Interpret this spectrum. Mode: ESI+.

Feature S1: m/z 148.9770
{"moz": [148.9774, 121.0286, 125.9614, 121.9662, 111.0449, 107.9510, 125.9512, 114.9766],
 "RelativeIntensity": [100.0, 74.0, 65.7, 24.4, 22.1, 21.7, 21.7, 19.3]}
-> Likely inorganic or metal-containing ion. Confidence 0.80. RT = 8.8 min

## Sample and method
Mass spectrometer: Q Exactive
Sample: run type: blank; method: iterative inclusion list acquisition
Study: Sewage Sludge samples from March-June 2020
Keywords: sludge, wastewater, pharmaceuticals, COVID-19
